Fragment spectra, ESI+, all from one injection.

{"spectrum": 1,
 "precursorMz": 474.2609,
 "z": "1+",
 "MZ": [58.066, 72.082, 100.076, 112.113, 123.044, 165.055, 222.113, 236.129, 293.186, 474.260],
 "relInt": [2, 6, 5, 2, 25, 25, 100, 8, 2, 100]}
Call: [M+H]+ of C25H35N3O6, probably Di-dihydrocaffeoyl spermidine, O=C(CCc1ccc(O)c(O)c1)NCCCCNCCCNC(=O)CCc1ccc(O)c(O)c1. Class: Phenols. Estimated probability 0.82. It comes off at 1.0 min.
Peak formulas, by exact mass: 72.082: C4H10N+ | 100.076: C5H10NO+ | 123.044: C7H7O2+ (*Cc1ccc(O)c(O)c1) | 165.055: C9H9O3+ (*C(=O)CCc1ccc(O)c(O)c1) | 222.113: C12H16NO3+ (*CCCNC(=O)CCc1ccc(O)c(O)c1) | 236.129: C13H18NO3+ (*CCCCNC(=O)CCc1ccc(O)c(O)c1) | 474.260: C25H36N3O6+ precursor
Ranked candidates for C25H35N3O6 [M+H]+: Di-dihydrocaffeoyl spermidine, O=C(CCc1ccc(O)c(O)c1)NCCCCNCCCNC(=O)CCc1ccc(O)c(O)c1 (82%) | NCCCCN(CCCNC(=O)CCc1ccc(O)c(O)c1)C(=O)CCc1ccc(O)c(O)c1 (6%) | NCCCNCCCCN(C(=O)CCc1ccc(O)c(O)c1)C(=O)CCc1ccc(O)c(O)c1 (3%) | NCCCN(CCCCNC(=O)CCc1ccc(O)c(O)c1)C(=O)CCc1ccc(O)c(O)c1 (3%) | other (6%)

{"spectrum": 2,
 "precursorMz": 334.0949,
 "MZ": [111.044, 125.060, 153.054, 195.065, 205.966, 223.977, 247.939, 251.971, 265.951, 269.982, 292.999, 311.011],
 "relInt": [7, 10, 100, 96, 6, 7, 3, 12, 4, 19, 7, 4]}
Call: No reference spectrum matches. Formula candidates: C13H20NO7S+ (55% of fragment height); C16H17ClN3O3+ (55% of fragment height). It comes off at 1.0 min.

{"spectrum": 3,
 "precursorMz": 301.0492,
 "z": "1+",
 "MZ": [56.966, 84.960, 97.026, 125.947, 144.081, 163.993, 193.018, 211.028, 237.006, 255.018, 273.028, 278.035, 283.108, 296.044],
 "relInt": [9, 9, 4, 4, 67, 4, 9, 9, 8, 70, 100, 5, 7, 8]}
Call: Likely metal adduct ion. Estimated probability 0.51. It comes off at 1.0 min.

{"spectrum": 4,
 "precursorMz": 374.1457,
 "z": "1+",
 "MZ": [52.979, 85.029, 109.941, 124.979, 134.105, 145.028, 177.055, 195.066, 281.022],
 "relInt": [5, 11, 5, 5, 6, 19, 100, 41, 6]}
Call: Tentatively COc1cc(C=CC(=O)O)ccc1OC1OC(CO)C(O)C(O)C1O or a related isomer (C16H20O9, [M+NH4]+). Estimated probability 0.59. It comes off at 1.0 min.
Peak formulas, by exact mass: 85.029: C4H5O2+ | 145.028: C9H5O2+ | 177.055: C10H9O3+ (C6H15NO6 lost) | 195.066: C10H11O4+ (C6H13NO5 lost)
Ranked candidates for C16H20O9 [M+NH4]+: COc1cc(C=CC(=O)O)ccc1OC1OC(CO)C(O)C(O)C1O (59%) | Feruloyl Hexoside, COc1cc(C=CC(=O)OC2OC(CO)C(O)C(O)C2O)ccc1O (12%) | other (29%)

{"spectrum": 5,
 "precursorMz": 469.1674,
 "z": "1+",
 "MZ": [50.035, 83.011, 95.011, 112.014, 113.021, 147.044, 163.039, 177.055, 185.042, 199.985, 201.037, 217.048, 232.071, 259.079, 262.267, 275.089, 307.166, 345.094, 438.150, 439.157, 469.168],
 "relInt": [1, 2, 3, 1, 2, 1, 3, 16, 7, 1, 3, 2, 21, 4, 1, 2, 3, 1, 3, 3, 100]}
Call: Tentatively COc1cc(C=CCO)cc(OC)c1OC(CO)COC1OC(CO)C(O)C(O)C1O or a related isomer (C20H30O11, [M+Na]+). Estimated probability 0.68. It comes off at 1.1 min.
Peak formulas, by exact mass: 83.011: C2H4NaO2+ | 95.011: C3H4NaO2+ | 113.021: C3H6NaO3+ | 147.044: C9H7O2+ | 163.039: C9H7O3+ | 177.055: C10H9O3+ | 185.042: C6H10NaO5+ | 201.037: C6H10NaO6+ | 217.048: C10H10NaO4+ | 232.071: C11H13NaO4+• | 259.079: C9H16NaO7+ | 275.089: C13H16NaO5+ (C7H14O6 lost) | 438.150: C19H27NaO10+• | 439.157: C19H28NaO10+ (CH2O lost) | 469.168: C20H30NaO11+ precursor
Ranked candidates for C20H30O11 [M+Na]+: COc1cc(C=CCO)cc(OC)c1OC(CO)COC1OC(CO)C(O)C(O)C1O (68%) | other (32%)

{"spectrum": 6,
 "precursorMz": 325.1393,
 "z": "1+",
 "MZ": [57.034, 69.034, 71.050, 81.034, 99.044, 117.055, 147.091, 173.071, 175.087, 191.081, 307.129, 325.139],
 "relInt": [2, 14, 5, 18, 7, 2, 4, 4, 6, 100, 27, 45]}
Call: [M+H]+ of C15H20N2O6, probably Quinoxalinedione + 2Methyl +, Cc1cc2[nH]c(=O)c(=O)n(CC(O)C(O)C(O)CO)c2cc1C. Class: Diazanaphthalenes. Estimated probability 0.84. It comes off at 1.0 min.
Peak formulas, by exact mass: 69.034: C4H5O+ | 71.050: C4H7O+ | 81.034: C5H5O+ | 99.044: C5H7O2+ | 173.071: C10H9N2O+ (C5H12O5 lost) | 175.087: C10H11N2O+ (C5H10O5 lost) | 191.081: C10H11N2O2+ (*n1c(=O)c(=O)[nH]c2cc(C)c(C)cc21) | 307.129: C15H19N2O5+ (H2O lost) | 325.139: C15H21N2O6+ precursor
Ranked candidates for C15H20N2O6 [M+H]+: Quinoxalinedione + 2Methyl +, Cc1cc2[nH]c(=O)c(=O)n(CC(O)C(O)C(O)CO)c2cc1C (84%) | other (16%)

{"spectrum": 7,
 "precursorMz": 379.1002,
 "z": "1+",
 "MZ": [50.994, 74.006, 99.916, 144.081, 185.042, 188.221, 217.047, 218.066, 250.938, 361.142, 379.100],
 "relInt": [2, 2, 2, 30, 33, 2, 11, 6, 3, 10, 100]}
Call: C16H20NaO9+; most likely C16H20O9 as [M+Na]+. No structure assigned. It comes off at 1.0 min.

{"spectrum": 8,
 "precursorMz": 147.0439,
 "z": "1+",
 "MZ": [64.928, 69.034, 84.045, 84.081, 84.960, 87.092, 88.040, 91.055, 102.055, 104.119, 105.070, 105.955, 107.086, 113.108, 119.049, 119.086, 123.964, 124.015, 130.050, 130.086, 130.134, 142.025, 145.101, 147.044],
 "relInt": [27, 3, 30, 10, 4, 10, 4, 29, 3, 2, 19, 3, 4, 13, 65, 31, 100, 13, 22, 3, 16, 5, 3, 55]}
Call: Ion formula C9H7O2+; adduct and structure open. Much of the strong signal is not assigned to this ion. It comes off at 1.1 min.

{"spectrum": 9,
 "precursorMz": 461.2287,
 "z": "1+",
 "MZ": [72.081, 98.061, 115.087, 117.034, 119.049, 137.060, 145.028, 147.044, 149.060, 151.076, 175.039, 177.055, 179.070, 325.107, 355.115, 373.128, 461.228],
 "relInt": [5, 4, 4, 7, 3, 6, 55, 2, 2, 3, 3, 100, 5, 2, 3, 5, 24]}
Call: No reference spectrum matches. Formula candidates: C24H33N2O7+ (88% of fragment height). It comes off at 1.0 min.

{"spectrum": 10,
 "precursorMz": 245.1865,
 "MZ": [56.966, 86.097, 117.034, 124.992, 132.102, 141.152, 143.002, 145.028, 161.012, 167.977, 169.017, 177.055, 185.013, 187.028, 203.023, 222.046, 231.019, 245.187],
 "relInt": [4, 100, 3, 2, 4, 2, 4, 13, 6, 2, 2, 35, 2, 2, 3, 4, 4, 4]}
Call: Tentatively H-Ile-Leu-OH, CCC(C)C(N)C(=O)NC(CC(C)C)C(=O)O or a related isomer (C12H24N2O3, [M+H]+). Estimated probability 0.61. It comes off at 1.2 min.
Peak formulas, by exact mass: 86.097: C5H12N+ (C7H13NO3 lost) | 132.102: C6H14NO2+ (C6H11NO lost) | 245.187: C12H25N2O3+ precursor
Ranked candidates for C12H24N2O3 [M+H]+: Leucylleucine, CC(C)CC(N)C(=O)NC(CC(C)C)C(=O)O (16%) | H-Leu-Ile-OH, CCC(C)C(NC(=O)C(N)CC(C)C)C(=O)O (6%) | H-Ile-Leu-OH, CCC(C)C(N)C(=O)NC(CC(C)C)C(=O)O (4%) | Isoleucylisoleucine, CCC(C)C(N)C(=O)NC(C(=O)O)C(C)CC (4%) | other (70%)

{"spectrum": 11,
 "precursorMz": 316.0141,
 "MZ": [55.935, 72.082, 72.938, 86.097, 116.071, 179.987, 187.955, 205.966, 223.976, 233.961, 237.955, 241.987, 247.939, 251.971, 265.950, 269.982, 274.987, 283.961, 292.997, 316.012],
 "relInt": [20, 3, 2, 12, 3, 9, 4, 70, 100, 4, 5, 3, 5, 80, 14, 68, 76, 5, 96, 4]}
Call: Likely inorganic or metal-containing ion. Estimated probability 0.80. It comes off at 1.0 min.

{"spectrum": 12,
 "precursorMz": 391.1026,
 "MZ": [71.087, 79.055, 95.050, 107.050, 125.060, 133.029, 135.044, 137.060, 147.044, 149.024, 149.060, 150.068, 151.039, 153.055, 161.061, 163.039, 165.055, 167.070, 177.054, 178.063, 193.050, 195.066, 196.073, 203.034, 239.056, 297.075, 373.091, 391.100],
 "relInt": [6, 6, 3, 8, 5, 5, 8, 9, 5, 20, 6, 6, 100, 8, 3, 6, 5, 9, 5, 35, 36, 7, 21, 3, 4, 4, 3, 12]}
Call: Best ion formula, uncertain: C19H19O9+. Estimated probability 0.65. It comes off at 1.1 min.
Peak formulas, by exact mass: 71.087: C5H11+ | 79.055: C6H7+ | 107.050: C7H7O+ | 125.060: C7H9O2+ | 133.029: C8H5O2+ | 135.044: C8H7O2+ | 137.060: C8H9O2+ | 147.044: C9H7O2+ | 149.024: C8H5O3+ | 149.060: C9H9O2+ | 151.039: C8H7O3+ | 153.055: C8H9O3+ | 163.039: C9H7O3+ | 165.055: C9H9O3+ | 167.070: C9H11O3+ | 177.054: C10H9O3+ | 178.063: C10H10O3+• | 193.050: C10H9O4+ (C9H10O5 lost) | 195.066: C10H11O4+ (C9H8O5 lost) | 196.073: C10H12O4+• | 239.056: C11H11O6+ (C8H8O3 lost) | 297.075: C17H13O5+ (C2H6O4 lost) | 391.100: C19H19O9+ precursor

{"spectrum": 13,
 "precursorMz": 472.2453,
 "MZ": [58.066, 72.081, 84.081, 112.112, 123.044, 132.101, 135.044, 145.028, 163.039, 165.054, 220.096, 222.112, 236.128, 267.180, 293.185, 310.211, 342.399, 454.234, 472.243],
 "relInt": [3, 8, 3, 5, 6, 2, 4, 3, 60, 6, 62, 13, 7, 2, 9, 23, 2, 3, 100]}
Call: Tentatively O=C(C=Cc1ccc(O)c(O)c1)NCCCNCCCCNC(=O)CCc1ccc(O)c(O)c1 (C25H33N3O6, [M+H]+). Estimated probability 0.62. It comes off at 1.1 min.
Peak formulas, by exact mass: 58.066: C3H8N+ | 72.081: C4H10N+ | 84.081: C5H10N+ | 112.112: C7H14N+ | 123.044: C7H7O2+ | 135.044: C8H7O2+ | 145.028: C9H5O2+ | 163.039: C9H7O3+ | 165.054: C9H9O3+ | 220.096: C12H14NO3+ | 222.112: C12H16NO3+ | 236.128: C13H18NO3+ | 293.185: C16H25N2O3+ (C9H9NO3 lost) | 454.234: C25H32N3O5+ (H2O lost) | 472.243: C25H34N3O6+ precursor
Ranked candidates for C25H33N3O6 [M+H]+: O=C(C=Cc1ccc(O)c(O)c1)NCCCNCCCCNC(=O)CCc1ccc(O)c(O)c1 (62%) | other (38%)

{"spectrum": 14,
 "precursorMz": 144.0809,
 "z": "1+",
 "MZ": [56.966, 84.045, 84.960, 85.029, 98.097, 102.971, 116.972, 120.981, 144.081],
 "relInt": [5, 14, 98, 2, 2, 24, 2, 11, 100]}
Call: Best ion formula, uncertain: C10H10N+. Much of the strong signal is not assigned to this ion. It comes off at 1.0 min.

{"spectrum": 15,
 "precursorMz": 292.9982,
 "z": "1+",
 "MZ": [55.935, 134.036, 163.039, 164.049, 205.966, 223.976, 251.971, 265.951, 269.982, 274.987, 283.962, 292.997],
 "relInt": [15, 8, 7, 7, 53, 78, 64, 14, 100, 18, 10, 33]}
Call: Likely inorganic or metal-containing ion. Estimated probability 0.80. It comes off at 1.0 min.

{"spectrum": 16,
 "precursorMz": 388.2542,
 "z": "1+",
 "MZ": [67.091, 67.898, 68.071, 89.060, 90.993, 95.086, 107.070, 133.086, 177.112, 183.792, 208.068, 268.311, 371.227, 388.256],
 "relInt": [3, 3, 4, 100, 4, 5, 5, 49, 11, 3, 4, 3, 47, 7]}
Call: [M+NH4]+ of C16H34O9, probably Octaethylene glycol, OCCOCCOCCOCCOCCOCCOCCOCCO. Estimated probability 0.90. It comes off at 1.1 min.
Peak formulas, by exact mass: 89.060: C4H9O2+ (*CCOCCO) | 95.086: C7H11+ | 107.070: C4H11O3+ (*OCCOCCO) | 133.086: C6H13O3+ (*CCOCCOCCO) | 177.112: C8H17O4+ (*CCOCCOCCOCCO) | 371.227: C16H35O9+ (NH3 lost) | 388.256: C16H38NO9+ precursor
Ranked candidates for C16H34O9 [M+NH4]+: Octaethylene glycol, OCCOCCOCCOCCOCCOCCOCCOCCO (90%) | other (10%)

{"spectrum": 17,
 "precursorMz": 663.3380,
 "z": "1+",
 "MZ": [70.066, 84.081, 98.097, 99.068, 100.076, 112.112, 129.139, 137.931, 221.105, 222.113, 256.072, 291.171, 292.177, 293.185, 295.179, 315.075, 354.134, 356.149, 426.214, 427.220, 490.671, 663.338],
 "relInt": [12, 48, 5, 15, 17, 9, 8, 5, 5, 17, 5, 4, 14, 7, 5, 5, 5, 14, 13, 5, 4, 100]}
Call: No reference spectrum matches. No confident formula. Fragments with one fitting formula: 129.139 C7H17N2+, 112.112 C7H14N+, 98.097 C6H12N+, 84.081 C5H10N+, 70.066 C4H8N+. Possible markers: 84.081 (lysine or pipecolate immonium), 70.066 (proline immonium). It comes off at 1.1 min.

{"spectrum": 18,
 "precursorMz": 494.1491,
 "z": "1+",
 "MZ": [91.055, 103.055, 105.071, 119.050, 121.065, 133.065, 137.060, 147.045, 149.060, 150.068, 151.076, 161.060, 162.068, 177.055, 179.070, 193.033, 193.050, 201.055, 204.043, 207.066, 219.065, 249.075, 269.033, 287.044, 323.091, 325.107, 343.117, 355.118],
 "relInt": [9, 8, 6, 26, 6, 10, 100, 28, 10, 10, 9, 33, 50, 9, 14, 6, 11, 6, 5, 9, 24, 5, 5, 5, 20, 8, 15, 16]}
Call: Best ion formula, uncertain: C23H28NO9S+. Estimated probability 0.78. It comes off at 1.2 min.
Peak formulas, by exact mass: 91.055: C7H7+ | 103.055: C8H7+ | 105.071: C8H9+ | 119.050: C8H7O+ | 121.065: C8H9O+ | 133.065: C9H9O+ | 137.060: C8H9O2+ | 147.045: C9H7O2+ | 149.060: C9H9O2+ | 150.068: C9H10O2+• | 151.076: C9H11O2+ | 161.060: C10H9O2+ | 162.068: C10H10O2+• | 177.055: C10H9O3+ | 179.070: C10H11O3+ | 193.033: C10H9O2S+ | 193.050: C10H9O4+ | 201.055: C12H9O3+ | 207.066: C11H11O4+ | 219.065: C12H11O4+ | 269.033: C8H13O8S+ | 287.044: C8H15O9S+ | 323.091: C19H15O5+ (C4H13NO4S lost) | 325.107: C19H17O5+ (C4H11NO4S lost) | 343.117: C19H19O6+ (C4H9NO3S lost) | 355.118: C20H19O6+ (C3H9NO3S lost)

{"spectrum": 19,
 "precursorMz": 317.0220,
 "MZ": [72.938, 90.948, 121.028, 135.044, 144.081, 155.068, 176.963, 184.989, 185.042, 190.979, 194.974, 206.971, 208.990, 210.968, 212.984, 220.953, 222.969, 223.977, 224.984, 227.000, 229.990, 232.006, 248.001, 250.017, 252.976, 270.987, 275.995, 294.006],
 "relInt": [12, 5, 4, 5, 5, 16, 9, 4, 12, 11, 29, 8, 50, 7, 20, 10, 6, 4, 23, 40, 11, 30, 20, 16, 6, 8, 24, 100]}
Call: Probably not a sample metabolite as such: iron adduct ion, FeC13H13N2O4+. Estimated probability 0.85. It comes off at 1.0 min.

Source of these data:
Species: Solanum tuberosum
Instrument: Orbitrap
Sample: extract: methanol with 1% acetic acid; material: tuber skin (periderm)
